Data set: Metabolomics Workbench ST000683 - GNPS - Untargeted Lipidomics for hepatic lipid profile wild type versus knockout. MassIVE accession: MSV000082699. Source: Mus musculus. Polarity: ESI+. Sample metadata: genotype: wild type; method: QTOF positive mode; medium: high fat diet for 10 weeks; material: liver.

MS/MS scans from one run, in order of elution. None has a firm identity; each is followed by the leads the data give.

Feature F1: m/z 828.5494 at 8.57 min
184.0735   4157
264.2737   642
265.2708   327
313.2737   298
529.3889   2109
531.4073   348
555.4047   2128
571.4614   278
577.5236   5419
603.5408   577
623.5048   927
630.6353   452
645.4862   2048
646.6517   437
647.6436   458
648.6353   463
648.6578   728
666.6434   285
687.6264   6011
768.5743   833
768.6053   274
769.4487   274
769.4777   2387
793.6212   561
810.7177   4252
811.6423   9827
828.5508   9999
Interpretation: Best ion formula, uncertain: C46H80NNaO8P+.

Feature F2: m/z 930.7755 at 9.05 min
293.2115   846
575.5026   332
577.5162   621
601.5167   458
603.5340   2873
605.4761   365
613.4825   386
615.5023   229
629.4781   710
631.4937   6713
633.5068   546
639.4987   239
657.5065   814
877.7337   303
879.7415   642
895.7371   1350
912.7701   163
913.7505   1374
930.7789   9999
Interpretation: Best ion formula, uncertain: C57H104NO8+.
Annotated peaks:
930.7789 C57H104NO8+ (precursor)
913.7505 C57H101O8+
895.7371 C57H99O7+
877.7337 C57H97O6+
657.5065 C41H69O6+
633.5068 C39H69O6+
631.4937 C39H67O6+
629.4781 C39H65O6+
613.4825 C39H65O5+
605.4761 C37H65O6+
603.5340 C39H71O4+
601.5167 C39H69O4+
577.5162 C37H69O4+
575.5026 C37H67O4+
293.2115 C18H29O3+

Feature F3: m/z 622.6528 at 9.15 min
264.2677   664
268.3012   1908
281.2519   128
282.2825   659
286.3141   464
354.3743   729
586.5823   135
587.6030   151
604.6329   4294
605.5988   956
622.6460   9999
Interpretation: Best ion formula, uncertain: C41H84NO2+. A better scan would help confirm this.
